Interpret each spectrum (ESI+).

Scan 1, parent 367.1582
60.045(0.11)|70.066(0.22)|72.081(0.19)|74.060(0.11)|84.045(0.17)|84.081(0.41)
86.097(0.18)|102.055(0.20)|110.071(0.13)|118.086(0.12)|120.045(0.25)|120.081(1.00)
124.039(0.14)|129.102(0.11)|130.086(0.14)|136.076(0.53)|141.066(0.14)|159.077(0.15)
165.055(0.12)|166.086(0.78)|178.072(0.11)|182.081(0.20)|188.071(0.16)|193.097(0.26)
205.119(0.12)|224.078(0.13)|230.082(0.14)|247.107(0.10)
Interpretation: Best ion formula, uncertain: C16H23N4O6+. A better scan would help confirm this. Eluted at 0.5 min.
Peak formulas, by exact mass: 247.107 C13H15N2O3+; 230.082 C13H12NO3+; 224.078 C10H12N2O4+•; 205.119 C8H17N2O4+; 193.097 C10H13N2O2+; 188.071 C11H10NO2+; 182.081 C9H12NO3+; 178.072 C9H10N2O2+•; 166.086 C9H12NO2+; 165.055 C9H9O3+; 159.077 C6H11N2O3+; 141.066 C6H9N2O2+; 136.076 C8H10NO+; 130.086 C6H12NO2+; 129.102 C6H13N2O+; 124.039 C6H6NO2+; 120.081 C8H10N+; 120.045 C7H6NO+; 118.086 C5H12NO2+; 110.071 C5H8N3+; 102.055 C4H8NO2+; 86.097 C5H12N+; 84.081 C5H10N+; 84.045 C4H6NO+; 74.060 C3H8NO+; 72.081 C4H10N+; 70.066 C4H8N+; 60.045 C2H6NO+

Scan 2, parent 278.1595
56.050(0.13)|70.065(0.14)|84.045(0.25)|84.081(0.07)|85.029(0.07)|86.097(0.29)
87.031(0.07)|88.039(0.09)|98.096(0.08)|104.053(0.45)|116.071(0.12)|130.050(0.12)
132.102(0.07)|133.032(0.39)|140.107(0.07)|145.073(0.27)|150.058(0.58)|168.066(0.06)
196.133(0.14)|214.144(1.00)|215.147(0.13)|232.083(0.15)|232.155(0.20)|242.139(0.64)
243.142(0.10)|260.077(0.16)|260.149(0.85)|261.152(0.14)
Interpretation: Best ion formula, uncertain: C12H24NO6+. Eluted at 0.5 min.
Peak formulas, by exact mass: 260.149 C12H22NO5+ (loss of H2O); 242.139 C12H20NO4+ (loss of 2 H2O); 232.155 C11H22NO4+ (loss of CH2O2); 214.144 C11H20NO3+ (loss of CH2O2 + H2O); 196.133 C11H18NO2+ (loss of CH6O4); 140.107 C8H14NO+; 132.102 C6H14NO2+; 130.050 C5H8NO3+; 116.071 C5H10NO2+; 98.096 C6H12N+; 88.039 C3H6NO2+; 86.097 C5H12N+; 85.029 C4H5O2+; 84.081 C5H10N+; 84.045 C4H6NO+; 70.065 C4H8N+; 56.050 C3H6N+

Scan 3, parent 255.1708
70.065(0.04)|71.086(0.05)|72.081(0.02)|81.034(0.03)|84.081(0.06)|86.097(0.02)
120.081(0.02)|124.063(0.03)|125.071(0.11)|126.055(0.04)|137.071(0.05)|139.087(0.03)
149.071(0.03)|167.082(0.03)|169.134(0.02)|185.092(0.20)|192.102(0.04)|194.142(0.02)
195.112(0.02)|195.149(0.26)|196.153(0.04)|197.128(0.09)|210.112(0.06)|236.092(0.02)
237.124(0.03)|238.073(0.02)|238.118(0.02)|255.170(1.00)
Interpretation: Neutral losses: C2H7N to 210.112, C2H4O2 to 195.149. Fragments with one fitting formula: 120.081 C8H10N+, 86.097 C5H12N+, 84.081 C5H10N+, 72.081 C4H10N+, 71.086 C5H11+, 70.065 C4H8N+. Tentative formulas, best first: C13H23N2O3+ 0.17. Eluted at 0.5 min.

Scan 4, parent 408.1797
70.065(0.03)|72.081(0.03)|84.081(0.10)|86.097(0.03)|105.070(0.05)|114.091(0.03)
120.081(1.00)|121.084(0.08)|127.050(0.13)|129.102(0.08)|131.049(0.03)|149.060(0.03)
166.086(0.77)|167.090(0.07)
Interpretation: C19H26N3O7+; most likely C19H25N3O7 as [M+H]+. No structure assigned. Eluted at 0.6 min.
Peak formulas, by exact mass: 166.086 C9H12NO2+; 129.102 C6H13N2O+; 127.050 C5H7N2O2+; 120.081 C8H10N+; 105.070 C8H9+; 84.081 C5H10N+

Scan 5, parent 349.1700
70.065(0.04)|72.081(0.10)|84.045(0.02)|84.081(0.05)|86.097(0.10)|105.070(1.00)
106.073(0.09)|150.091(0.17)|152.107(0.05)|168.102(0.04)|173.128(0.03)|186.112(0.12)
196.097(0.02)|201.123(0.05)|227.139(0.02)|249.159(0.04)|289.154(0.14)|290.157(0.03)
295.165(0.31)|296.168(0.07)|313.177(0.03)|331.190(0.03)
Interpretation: Fragments with one fitting formula: 105.070 C8H9+, 86.097 C5H12N+, 72.081 C4H10N+. Eluted at 0.6 min.

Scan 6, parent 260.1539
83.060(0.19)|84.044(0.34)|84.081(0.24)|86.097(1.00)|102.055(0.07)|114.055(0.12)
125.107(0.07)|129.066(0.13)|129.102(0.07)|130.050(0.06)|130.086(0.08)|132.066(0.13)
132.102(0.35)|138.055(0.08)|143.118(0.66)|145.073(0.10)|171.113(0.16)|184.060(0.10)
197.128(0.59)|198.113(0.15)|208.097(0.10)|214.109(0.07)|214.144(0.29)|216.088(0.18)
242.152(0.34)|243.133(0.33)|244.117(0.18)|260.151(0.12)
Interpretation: Fragments with one fitting formula: 125.107 C7H13N2+, 86.097 C5H12N+, 84.081 C5H10N+, 84.044 C4H6NO+, 83.060 C4H7N2+. Eluted at 0.6 min.

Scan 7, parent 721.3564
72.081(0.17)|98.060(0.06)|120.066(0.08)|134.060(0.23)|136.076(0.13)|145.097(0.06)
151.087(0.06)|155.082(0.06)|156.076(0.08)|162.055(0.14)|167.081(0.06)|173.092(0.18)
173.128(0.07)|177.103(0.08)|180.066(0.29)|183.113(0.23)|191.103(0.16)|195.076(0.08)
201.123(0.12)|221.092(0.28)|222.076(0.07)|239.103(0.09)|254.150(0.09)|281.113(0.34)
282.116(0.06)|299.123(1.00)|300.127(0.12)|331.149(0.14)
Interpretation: Fragments with one fitting formula: 156.076 C6H10N3O2+, 145.097 C6H13N2O2+, 120.066 C4H10NO3+, 72.081 C4H10N+. Eluted at 0.6 min.

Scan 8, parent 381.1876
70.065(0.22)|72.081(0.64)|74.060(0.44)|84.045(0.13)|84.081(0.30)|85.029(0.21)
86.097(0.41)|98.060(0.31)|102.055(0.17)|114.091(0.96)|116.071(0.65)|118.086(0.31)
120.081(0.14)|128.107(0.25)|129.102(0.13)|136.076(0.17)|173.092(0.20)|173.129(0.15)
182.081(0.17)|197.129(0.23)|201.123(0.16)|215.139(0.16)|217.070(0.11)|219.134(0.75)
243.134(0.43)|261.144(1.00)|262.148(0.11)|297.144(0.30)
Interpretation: C15H29N2O9+; most likely C15H28N2O9 as [M+H]+. No structure assigned. Eluted at 0.6 min.
Peak formulas, by exact mass: 297.144 C14H21N2O5+ (loss of CH8O4); 261.144 C11H21N2O5+; 243.134 C11H19N2O4+; 219.134 C9H19N2O4+; 217.070 C9H13O6+; 215.139 C10H19N2O3+; 201.123 C9H17N2O3+; 197.129 C10H17N2O2+; 182.081 C9H12NO3+; 173.129 C8H17N2O2+; 173.092 C7H13N2O3+; 136.076 C8H10NO+; 129.102 C6H13N2O+; 128.107 C7H14NO+; 120.081 C8H10N+; 118.086 C5H12NO2+; 116.071 C5H10NO2+; 114.091 C6H12NO+; 102.055 C4H8NO2+; 98.060 C5H8NO+; 86.097 C5H12N+; 85.029 C4H5O2+; 84.081 C5H10N+; 84.045 C4H6NO+; 74.060 C3H8NO+; 72.081 C4H10N+; 70.065 C4H8N+

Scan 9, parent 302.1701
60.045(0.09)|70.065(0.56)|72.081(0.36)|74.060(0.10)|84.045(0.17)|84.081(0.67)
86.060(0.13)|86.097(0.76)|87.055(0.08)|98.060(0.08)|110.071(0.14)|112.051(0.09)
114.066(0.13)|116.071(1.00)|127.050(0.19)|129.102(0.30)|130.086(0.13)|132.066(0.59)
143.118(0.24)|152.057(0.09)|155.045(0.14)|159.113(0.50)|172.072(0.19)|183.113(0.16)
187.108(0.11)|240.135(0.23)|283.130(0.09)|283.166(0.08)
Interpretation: C13H24N3O5+; most likely C13H23N3O5 as [M+H]+. No structure assigned. A better scan would help confirm this. Eluted at 0.6 min.
Candidates for C13H23N3O5 [M+H]+, with the chance of each: Ser-Pro-Val, CC(C)C(NC(=O)C1CCCN1C(=O)C(N)CO)C(=O)O, p=0.07; Pro-Ser-Val, CC(C)C(NC(=O)C(CO)NC(=O)C1CCCN1)C(=O)O, p=0.04; none of these, p=0.89
Peak formulas, by exact mass: 240.135 C11H18N3O3+ (loss of C2H6O2); 187.108 C8H15N2O3+; 183.113 C9H15N2O2+; 172.072 C6H10N3O3+; 159.113 C7H15N2O2+; 155.045 C6H7N2O3+; 143.118 C7H15N2O+; 132.066 C5H10NO3+; 130.086 C6H12NO2+; 129.102 C6H13N2O+; 127.050 C5H7N2O2+; 116.071 C5H10NO2+; 114.066 C4H8N3O+; 112.051 C4H6N3O+; 110.071 C5H8N3+; 98.060 C5H8NO+; 87.055 C3H7N2O+; 86.097 C5H12N+; 86.060 C4H8NO+; 84.081 C5H10N+; 84.045 C4H6NO+; 74.060 C3H8NO+; 72.081 C4H10N+; 70.065 C4H8N+; 60.045 C2H6NO+

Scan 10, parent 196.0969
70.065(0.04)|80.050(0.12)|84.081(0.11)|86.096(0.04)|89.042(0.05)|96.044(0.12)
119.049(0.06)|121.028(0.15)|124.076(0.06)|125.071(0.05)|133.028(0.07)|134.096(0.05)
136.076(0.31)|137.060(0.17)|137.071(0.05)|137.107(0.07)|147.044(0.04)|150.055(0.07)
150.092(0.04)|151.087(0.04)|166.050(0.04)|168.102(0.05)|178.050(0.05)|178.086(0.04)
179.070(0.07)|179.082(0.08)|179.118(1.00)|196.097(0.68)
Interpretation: C10H14NO3+; most likely C10H13NO3 as [M+H]+. No structure assigned. Eluted at 0.7 min.

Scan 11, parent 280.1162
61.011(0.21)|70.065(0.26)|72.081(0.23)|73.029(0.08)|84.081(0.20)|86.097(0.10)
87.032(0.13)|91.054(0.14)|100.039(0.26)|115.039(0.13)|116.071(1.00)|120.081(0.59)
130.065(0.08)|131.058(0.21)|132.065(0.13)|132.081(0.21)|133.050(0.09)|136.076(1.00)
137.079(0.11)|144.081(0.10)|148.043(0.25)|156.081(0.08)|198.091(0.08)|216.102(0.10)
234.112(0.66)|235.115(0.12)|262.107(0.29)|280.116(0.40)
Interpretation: Best ion formula, uncertain: C14H18NO5+. May be an in-source fragment. Eluted at 0.7 min.
Peak formulas, by exact mass: 280.116 precursor; 262.107 C14H16NO4+ (loss of H2O); 234.112 C13H16NO3+ (loss of CH2O2); 216.102 C13H14NO2+ (loss of CH2O2 + H2O); 198.091 C13H12NO+ (loss of CH6O4); 156.081 C11H10N+; 144.081 C10H10N+; 136.076 C8H10NO+; 133.050 C5H9O4+; 132.081 C9H10N+; 132.065 C5H10NO3+; 130.065 C9H8N+; 120.081 C8H10N+; 116.071 C5H10NO2+; 115.039 C5H7O3+; 100.039 C4H6NO2+; 91.054 C7H7+; 86.097 C5H12N+; 84.081 C5H10N+; 73.029 C3H5O2+; 72.081 C4H10N+; 70.065 C4H8N+

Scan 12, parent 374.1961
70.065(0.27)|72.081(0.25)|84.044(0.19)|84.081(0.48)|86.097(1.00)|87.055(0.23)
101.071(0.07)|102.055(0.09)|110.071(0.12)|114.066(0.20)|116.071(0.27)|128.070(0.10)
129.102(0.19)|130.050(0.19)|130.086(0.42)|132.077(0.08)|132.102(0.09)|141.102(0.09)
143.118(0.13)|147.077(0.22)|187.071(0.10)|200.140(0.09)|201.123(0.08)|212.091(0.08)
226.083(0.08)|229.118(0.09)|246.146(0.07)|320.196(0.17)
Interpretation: Fragments with one fitting formula: 130.050 C5H8NO3+, 116.071 C5H10NO2+, 102.055 C4H8NO2+, 101.071 C4H9N2O+, 87.055 C3H7N2O+, 86.097 C5H12N+, 84.081 C5H10N+, 84.044 C4H6NO+, 72.081 C4H10N+, 70.065 C4H8N+. Eluted at 0.7 min.

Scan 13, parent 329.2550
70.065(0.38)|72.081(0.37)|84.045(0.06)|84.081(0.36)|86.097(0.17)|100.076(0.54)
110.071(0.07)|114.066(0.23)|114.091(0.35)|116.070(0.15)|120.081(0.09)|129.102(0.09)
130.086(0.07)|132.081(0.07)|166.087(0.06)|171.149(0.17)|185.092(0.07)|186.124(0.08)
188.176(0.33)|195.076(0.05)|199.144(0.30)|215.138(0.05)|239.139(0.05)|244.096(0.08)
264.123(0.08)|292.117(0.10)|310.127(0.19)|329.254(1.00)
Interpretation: Best ion formula, uncertain: C16H33N4O3+. Eluted at 0.8 min.
Peak formulas, by exact mass: 329.254 precursor; 215.138 C10H19N2O3+; 199.144 C10H19N2O2+; 188.176 C9H22N3O+; 186.124 C8H16N3O2+; 185.092 C8H13N2O3+; 171.149 C9H19N2O+; 166.087 C9H12NO2+; 132.081 C9H10N+; 130.086 C6H12NO2+; 129.102 C6H13N2O+; 120.081 C8H10N+; 116.070 C5H10NO2+; 114.091 C6H12NO+; 114.066 C4H8N3O+; 110.071 C5H8N3+; 100.076 C5H10NO+; 86.097 C5H12N+; 84.081 C5H10N+; 84.045 C4H6NO+; 72.081 C4H10N+; 70.065 C4H8N+

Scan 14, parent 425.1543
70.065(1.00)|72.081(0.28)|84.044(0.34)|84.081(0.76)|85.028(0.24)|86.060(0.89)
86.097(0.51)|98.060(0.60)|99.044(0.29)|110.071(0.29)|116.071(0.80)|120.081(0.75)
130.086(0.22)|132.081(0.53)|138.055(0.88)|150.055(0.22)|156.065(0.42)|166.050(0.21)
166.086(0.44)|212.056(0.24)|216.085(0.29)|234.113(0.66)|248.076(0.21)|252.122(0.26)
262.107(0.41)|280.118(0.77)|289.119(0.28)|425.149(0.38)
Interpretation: Fragments with one fitting formula: 132.081 C9H10N+, 120.081 C8H10N+, 116.071 C5H10NO2+, 86.097 C5H12N+, 86.060 C4H8NO+, 85.028 C4H5O2+, 84.081 C5H10N+, 84.044 C4H6NO+, 72.081 C4H10N+, 70.065 C4H8N+. Tentative formulas, best first: C19H25N2O9+ 0.21. Eluted at 0.8 min.

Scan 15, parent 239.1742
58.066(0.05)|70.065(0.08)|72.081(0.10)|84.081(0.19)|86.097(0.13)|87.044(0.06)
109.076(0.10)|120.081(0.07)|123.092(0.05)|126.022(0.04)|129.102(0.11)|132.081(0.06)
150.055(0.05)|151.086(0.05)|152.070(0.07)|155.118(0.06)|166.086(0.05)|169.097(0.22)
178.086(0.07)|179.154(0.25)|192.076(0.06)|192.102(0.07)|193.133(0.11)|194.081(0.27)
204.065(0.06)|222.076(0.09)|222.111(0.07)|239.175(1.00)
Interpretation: Neutral losses: C2H6O to 193.133, C2H4O2 to 179.154. Fragments with one fitting formula: 123.092 C7H11N2+, 120.081 C8H10N+, 109.076 C6H9N2+, 87.044 C4H7O2+, 86.097 C5H12N+, 84.081 C5H10N+, 72.081 C4H10N+, 70.065 C4H8N+, 58.066 C3H8N+. Eluted at 0.8 min.

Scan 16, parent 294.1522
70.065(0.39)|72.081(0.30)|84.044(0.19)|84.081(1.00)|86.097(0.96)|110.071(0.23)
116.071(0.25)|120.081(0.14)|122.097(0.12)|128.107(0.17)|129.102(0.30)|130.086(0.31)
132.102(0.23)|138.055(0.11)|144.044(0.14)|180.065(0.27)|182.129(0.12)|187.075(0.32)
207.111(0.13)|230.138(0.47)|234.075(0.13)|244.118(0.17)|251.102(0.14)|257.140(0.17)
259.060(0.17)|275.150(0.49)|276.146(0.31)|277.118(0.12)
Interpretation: Best ion formula, uncertain: C12H24NO7+. Eluted at 0.8 min.
Peak formulas, by exact mass: 276.146 C12H22NO6+ (loss of H2O); 244.118 C11H18NO5+ (loss of CH6O2); 230.138 C11H20NO4+ (loss of CH2O2 + H2O); 180.065 C9H10NO3+; 144.044 C9H6NO+; 138.055 C7H8NO2+; 132.102 C6H14NO2+; 130.086 C6H12NO2+; 128.107 C7H14NO+; 122.097 C8H12N+; 120.081 C8H10N+; 116.071 C5H10NO2+; 86.097 C5H12N+; 84.081 C5H10N+; 84.044 C4H6NO+; 72.081 C4H10N+; 70.065 C4H8N+

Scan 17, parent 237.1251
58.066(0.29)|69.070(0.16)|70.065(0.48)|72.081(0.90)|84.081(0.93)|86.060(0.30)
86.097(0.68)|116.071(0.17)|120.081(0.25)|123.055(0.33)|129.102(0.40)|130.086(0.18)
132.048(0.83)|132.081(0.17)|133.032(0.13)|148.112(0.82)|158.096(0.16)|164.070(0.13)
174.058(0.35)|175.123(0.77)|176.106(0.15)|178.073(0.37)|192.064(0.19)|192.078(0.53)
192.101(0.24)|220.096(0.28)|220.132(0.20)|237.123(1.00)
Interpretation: Best ion formula, uncertain: C12H17N2O3+. Eluted at 0.8 min.
Peak formulas, by exact mass: 237.123 precursor; 220.096 C12H14NO3+ (loss of NH3); 192.101 C11H14NO2+ (loss of CH3NO); 192.078 C11H12O3+•; 178.073 C9H10N2O2+•; 176.106 C11H14NO+ (loss of CH3NO2); 175.123 C11H15N2+ (loss of CH2O3); 164.070 C9H10NO2+ (loss of C3H7NO); 158.096 C11H12N+ (loss of CH5NO3); 148.112 C10H14N+ (loss of C2H3NO3); 132.081 C9H10N+; 130.086 C6H12NO2+; 129.102 C6H13N2O+; 123.055 C6H7N2O+; 120.081 C8H10N+; 116.071 C5H10NO2+; 86.097 C5H12N+; 86.060 C4H8NO+; 84.081 C5H10N+; 72.081 C4H10N+; 70.065 C4H8N+; 69.070 C5H9+; 58.066 C3H8N+

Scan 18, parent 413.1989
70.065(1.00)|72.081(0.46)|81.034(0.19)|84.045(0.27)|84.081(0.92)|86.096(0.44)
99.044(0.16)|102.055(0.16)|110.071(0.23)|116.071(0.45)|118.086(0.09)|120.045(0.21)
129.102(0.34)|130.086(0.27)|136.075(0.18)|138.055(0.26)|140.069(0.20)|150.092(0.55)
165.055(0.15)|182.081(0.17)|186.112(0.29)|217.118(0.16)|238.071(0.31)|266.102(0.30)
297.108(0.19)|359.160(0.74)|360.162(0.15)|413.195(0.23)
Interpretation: Best ion formula, uncertain: C16H30N4NaO7+. This ion alone may not settle the call. Eluted at 0.8 min.
Peak formulas, by exact mass: 217.118 C9H17N2O4+; 186.112 C9H16NO3+; 182.081 C9H12NO3+; 165.055 C9H9O3+; 150.092 C9H12NO+; 138.055 C7H8NO2+; 136.075 C8H10NO+; 130.086 C6H12NO2+; 129.102 C6H13N2O+; 120.045 C7H6NO+; 118.086 C5H12NO2+; 116.071 C5H10NO2+; 110.071 C5H8N3+; 102.055 C4H8NO2+; 99.044 C5H7O2+; 86.096 C5H12N+; 84.081 C5H10N+; 84.045 C4H6NO+; 81.034 C5H5O+; 72.081 C4H10N+; 70.065 C4H8N+

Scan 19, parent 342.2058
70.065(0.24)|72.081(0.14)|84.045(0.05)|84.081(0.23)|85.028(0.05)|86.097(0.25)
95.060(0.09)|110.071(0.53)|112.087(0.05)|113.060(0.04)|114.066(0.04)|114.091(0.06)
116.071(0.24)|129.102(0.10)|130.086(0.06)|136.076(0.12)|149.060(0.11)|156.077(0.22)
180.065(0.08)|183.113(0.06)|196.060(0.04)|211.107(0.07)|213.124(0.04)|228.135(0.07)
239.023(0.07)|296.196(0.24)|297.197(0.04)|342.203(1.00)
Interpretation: Fragments with one fitting formula: 116.071 C5H10NO2+, 95.060 C5H7N2+, 86.097 C5H12N+, 85.028 C4H5O2+, 84.081 C5H10N+, 84.045 C4H6NO+, 72.081 C4H10N+, 70.065 C4H8N+. Eluted at 0.8 min.

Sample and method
Sample origin: Mus musculus
Mass spectrometer: Q Exactive
Study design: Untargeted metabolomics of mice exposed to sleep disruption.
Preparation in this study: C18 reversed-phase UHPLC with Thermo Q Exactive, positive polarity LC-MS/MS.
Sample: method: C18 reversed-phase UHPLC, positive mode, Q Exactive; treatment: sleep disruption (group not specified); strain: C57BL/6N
Study: ONR MouseStudy
